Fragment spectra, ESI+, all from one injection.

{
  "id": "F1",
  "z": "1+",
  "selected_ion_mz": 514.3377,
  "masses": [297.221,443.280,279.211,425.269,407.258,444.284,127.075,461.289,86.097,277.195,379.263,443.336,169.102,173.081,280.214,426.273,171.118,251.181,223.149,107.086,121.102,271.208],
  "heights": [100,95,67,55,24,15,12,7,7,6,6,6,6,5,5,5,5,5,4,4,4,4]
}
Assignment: Likely formula C27H44O8 ([M+NH4]+, ion C27H48NO8+). (p = 0.76). It comes off at 3.6 min.

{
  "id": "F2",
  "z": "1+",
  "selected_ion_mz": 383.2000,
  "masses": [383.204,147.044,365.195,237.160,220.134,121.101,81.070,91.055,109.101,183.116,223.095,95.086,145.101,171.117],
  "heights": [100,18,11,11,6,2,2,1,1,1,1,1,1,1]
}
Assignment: By mass alone: 121.101 C9H13+, 109.101 C8H13+, 95.086 C7H11+, 91.055 C7H7+, 81.070 C6H9+. No confident formula. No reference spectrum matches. It comes off at 3.6 min.

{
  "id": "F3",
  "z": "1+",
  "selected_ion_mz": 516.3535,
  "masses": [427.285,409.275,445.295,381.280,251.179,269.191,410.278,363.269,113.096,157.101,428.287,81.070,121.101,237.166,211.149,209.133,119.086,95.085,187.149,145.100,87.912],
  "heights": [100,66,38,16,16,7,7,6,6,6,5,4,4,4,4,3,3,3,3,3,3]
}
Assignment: Likely formula C27H46O8 ([M+NH4]+, ion C27H50NO8+). (p = 0.87). It comes off at 3.5 min.

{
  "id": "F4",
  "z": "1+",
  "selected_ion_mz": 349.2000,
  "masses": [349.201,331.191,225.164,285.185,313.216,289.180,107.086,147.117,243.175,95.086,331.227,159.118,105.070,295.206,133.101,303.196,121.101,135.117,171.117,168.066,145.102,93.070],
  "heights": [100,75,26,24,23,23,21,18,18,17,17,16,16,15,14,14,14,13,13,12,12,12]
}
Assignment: Losses from the precursor: H2O to 331.191, C2H4O2 to 289.180, CH2O2 + H2O to 285.185. Likely formula C20H28O5 ([M+H]+, ion C20H29O5+). (p = 0.84). It comes off at 3.6 min.

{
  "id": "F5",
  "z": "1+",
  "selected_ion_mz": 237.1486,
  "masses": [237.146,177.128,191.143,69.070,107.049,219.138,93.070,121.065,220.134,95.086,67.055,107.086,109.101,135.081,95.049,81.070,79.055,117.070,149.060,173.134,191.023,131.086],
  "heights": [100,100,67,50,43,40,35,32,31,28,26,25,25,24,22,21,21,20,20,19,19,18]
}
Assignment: Losses from the precursor: H2O to 219.138, CH2O2 to 191.143, C2H4O2 to 177.128, CH2O2 + H2O to 173.134. By mass alone: 121.065 C8H9O+, 107.049 C7H7O+, 95.086 C7H11+, 93.070 C7H9+, 69.070 C5H9+. No confident formula. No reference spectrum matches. It comes off at 3.5 min.

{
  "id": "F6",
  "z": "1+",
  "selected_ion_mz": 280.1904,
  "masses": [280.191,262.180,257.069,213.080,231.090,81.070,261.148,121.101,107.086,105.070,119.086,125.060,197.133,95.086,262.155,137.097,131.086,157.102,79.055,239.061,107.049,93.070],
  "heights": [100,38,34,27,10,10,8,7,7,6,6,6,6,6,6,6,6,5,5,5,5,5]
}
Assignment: Losses from the precursor: H2O to 262.180. Tentative composition C16H26NO3+. (p = 0.87). It comes off at 3.5 min.

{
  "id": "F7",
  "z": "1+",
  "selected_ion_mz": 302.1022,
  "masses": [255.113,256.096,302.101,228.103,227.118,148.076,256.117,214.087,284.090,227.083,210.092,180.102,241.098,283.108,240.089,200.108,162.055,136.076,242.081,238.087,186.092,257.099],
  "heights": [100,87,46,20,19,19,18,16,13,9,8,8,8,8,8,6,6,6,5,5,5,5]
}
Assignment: Losses from the precursor: CH2O2 to 256.096, C2H2O3 to 228.103. Tentative composition C16H16NO5+. Another ion of the same compound would help confirm this. It comes off at 3.5 min.

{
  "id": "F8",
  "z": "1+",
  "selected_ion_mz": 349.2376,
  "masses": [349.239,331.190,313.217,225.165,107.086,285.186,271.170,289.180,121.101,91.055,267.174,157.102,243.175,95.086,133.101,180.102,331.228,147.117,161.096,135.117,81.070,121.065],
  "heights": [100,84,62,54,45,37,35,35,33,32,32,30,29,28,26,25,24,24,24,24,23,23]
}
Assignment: Losses from the precursor: H2O to 331.228, 2 H2O to 313.217. The ion is C21H33O4+. (p = 1.00). It comes off at 3.5 min.

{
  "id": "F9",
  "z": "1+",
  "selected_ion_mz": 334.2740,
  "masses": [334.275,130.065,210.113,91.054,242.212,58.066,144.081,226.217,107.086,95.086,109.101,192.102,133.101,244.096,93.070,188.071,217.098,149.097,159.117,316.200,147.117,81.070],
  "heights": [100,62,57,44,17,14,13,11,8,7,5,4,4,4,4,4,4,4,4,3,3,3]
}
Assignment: Likely formula C21H36NO2 ([M]+, ion C21H36NO2+). (p = 0.87). It comes off at 3.5 min.
Ranked candidates for C21H36NO2 [M]+: C[N+](C)(CCCCCCCCCCCC(=O)O)Cc1ccccc1 (in silico) (0.20) | none of these (0.80)

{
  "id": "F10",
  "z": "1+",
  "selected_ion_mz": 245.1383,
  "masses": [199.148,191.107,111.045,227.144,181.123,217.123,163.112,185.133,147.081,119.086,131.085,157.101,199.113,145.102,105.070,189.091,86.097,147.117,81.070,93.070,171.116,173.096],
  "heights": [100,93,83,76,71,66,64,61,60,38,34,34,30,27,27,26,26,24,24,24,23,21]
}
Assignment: Losses from the precursor: 3 H2O to 191.107, CH2O2 + H2O to 181.123. By mass alone: 145.102 C11H13+, 111.045 C6H7O2+, 93.070 C7H9+, 86.097 C5H12N+, 81.070 C6H9+. No confident formula. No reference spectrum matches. It comes off at 3.5 min.

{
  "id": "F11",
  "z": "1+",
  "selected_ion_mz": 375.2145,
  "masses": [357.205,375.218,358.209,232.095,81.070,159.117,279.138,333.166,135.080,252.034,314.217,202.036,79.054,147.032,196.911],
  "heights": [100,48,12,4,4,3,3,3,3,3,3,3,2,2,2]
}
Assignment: Losses from the precursor: H2O to 357.205. [M+Na]+ of C20H32O5; a weak lead is Prostaglandin E2, CCCCCC(O)C=CC1C(O)CC(=O)C1CC=CCCCC(=O)O or something close to it. (p = 0.58). It comes off at 3.6 min.
Ranked candidates for C20H32O5 [M+Na]+: Prostaglandin E2, CCCCCC(O)C=CC1C(O)CC(=O)C1CC=CCCCC(=O)O (0.34) | PGI2, CCCCCC(O)C=CC1C(O)CC2OC(=CCCCC(=O)O)CC21 (0.27) | Prostaglandin H2, CCCCCC(O)C=CC1C2CC(OO2)C1CC=CCCCC(=O)O (0.08) | none of these (0.31)

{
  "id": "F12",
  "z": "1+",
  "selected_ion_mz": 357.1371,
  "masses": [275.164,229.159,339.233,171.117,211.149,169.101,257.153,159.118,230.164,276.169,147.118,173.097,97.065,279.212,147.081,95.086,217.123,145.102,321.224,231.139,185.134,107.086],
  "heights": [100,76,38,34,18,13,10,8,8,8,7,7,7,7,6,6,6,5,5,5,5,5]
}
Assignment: By mass alone: 171.117 C13H15+, 169.101 C13H13+, 147.118 C11H15+, 97.065 C6H9O+, 95.086 C7H11+. No confident formula. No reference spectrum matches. It comes off at 3.6 min.

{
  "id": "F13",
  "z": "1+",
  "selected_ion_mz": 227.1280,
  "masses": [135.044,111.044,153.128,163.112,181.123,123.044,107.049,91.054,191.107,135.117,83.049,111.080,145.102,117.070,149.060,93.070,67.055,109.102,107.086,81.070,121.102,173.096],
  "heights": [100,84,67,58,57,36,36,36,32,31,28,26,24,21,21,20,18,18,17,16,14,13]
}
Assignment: Losses from the precursor: 2 H2O to 191.107, CH2O2 to 181.123, CH2O2 + H2O to 163.112, C2H2O3 to 153.128. Likely formula C12H18O4 ([M+H]+, ion C12H19O4+). (p = 0.82). It comes off at 3.5 min.

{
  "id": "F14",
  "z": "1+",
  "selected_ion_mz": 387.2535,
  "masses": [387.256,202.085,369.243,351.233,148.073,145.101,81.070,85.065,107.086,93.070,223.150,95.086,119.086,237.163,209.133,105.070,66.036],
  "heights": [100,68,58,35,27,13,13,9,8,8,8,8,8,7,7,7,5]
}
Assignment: Losses from the precursor: H2O to 369.243, 2 H2O to 351.233. By mass alone: 145.101 C11H13+, 107.086 C8H11+, 93.070 C7H9+, 85.065 C5H9O+, 81.070 C6H9+. No confident formula. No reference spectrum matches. It comes off at 3.6 min.

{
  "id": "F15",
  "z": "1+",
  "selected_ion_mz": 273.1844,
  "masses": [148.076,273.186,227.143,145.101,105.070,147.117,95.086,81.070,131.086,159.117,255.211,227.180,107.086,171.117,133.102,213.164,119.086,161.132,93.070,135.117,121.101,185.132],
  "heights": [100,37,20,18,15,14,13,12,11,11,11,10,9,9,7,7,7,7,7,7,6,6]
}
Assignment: Losses from the precursor: C2H6O to 227.143. Tentative composition C18H25O2+. (p = 0.78). It comes off at 3.5 min.

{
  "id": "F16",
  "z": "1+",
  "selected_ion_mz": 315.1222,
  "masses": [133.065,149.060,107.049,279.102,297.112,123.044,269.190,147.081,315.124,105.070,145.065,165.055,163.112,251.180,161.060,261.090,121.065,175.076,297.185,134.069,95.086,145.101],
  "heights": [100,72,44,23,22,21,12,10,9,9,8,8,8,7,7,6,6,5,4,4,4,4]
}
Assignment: Losses from the precursor: H2O to 297.112, 2 H2O to 279.102. [M+H]+ of C18H18O5; a weak lead is 6-Hydroxyenterolactone, O=C1OCC(Cc2cccc(O)c2)C1Cc1cc(O)ccc1O or something close to it. (p = 0.52). It comes off at 3.6 min.
Ranked candidates for C18H18O5 [M+H]+: 5-Hydroxyenterolactone, O=C1OCC(Cc2cccc(O)c2)C1Cc1cc(O)cc(O)c1 (0.26) | 4'-Hydroxyenterolactone, O=C1OCC(Cc2ccc(O)c(O)c2)C1Cc1cccc(O)c1 (0.10) | 4-Hydroxyenterolactone, O=C1OCC(Cc2cccc(O)c2)C1Cc1ccc(O)c(O)c1 (0.08) | 6'-Hydroxyenterolactone, O=C1OCC(Cc2cc(O)ccc2O)C1Cc1cccc(O)c1 (0.04) | 6-Hydroxyenterolactone, O=C1OCC(Cc2cccc(O)c2)C1Cc1cc(O)ccc1O (0.04) | none of these (0.48)

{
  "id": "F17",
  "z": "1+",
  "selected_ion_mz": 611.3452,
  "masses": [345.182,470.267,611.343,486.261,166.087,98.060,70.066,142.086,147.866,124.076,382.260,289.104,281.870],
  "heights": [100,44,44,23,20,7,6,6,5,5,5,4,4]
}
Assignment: Likely formula C33H46N4O7 ([M+H]+, ion C33H47N4O7+). (p = 0.86). It comes off at 3.5 min.
Ranked candidates for C33H46N4O7 [M+H]+: CCC1C(C=C2NC(Cc3[nH]c(CC4NC(=O)C(C(C)O)=C4C)c(C)c3CCC(=O)O)=C(CCC(=O)O)C2C)NC(=O)C1C (0.09) | CCC1C(CC2=NC(Cc3[nH]c(CC4NC(=O)C(CCO)=C4C)c(C)c3CCC(=O)O)C(CCC(=O)O)=C2C)NC(=O)C1C (in silico) (0.07) | CCC1=C(C)C(Cc2[nH]c(Cc3[nH]c(CC4NC(=O)C(C)C4CCO)c(C)c3CCC(=O)O)c(CCC(=O)O)c2C)NC1=O (in silico) (0.04) | none of these (0.80)

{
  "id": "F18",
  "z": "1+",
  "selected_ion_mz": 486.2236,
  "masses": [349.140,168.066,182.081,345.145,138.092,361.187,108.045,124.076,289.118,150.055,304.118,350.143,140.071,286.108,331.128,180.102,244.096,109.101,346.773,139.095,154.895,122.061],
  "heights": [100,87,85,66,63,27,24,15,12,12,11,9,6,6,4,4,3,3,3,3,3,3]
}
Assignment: By mass alone: 168.066 C8H10NO3+, 140.071 C7H10NO2+, 138.092 C8H12NO+, 124.076 C7H10NO+, 108.045 C6H6NO+. No confident formula. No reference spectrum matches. It comes off at 3.6 min.

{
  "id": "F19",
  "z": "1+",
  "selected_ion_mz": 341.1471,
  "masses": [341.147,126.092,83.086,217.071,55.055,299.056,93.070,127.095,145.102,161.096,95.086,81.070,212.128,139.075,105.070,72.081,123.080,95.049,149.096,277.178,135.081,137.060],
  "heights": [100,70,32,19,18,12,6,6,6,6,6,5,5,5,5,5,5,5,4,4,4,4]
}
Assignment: Likely formula C17H22N2O4 ([M+Na]+, ion C17H22N2NaO4+). Another ion of the same compound would help confirm this. (p = 0.75). It comes off at 3.5 min.

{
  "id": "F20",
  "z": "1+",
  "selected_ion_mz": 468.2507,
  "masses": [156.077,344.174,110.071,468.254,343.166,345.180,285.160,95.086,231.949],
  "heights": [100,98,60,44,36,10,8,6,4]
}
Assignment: Tentative composition C26H34N3O5+. Possibly formed in the source. (p = 0.55). It comes off at 3.6 min.

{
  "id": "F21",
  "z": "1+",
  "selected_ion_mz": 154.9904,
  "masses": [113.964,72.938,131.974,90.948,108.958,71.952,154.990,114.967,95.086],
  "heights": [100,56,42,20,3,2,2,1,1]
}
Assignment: Reads as inorganic or metal-containing ion. (p = 0.80). It comes off at 3.5 min.

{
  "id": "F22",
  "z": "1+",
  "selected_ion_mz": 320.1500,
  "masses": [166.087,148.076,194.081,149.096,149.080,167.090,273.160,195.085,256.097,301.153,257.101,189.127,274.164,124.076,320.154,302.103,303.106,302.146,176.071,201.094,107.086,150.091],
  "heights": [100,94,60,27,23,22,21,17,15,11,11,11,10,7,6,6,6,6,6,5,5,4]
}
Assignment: By mass alone: 149.096 C10H13O+, 124.076 C7H10NO+. Tentative formulas, best first: C17H22NO5+ 0.39. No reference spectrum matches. It comes off at 3.6 min.

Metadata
Organism or sample type: Rattus norvegicus
Instrument: Q Exactive
Preparation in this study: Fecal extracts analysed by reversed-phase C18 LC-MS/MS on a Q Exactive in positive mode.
Treatment: prebiotic diet
Setting: chronic disruption of rhythms
Material: feces
Project: ONR Primary - Rat - fecal
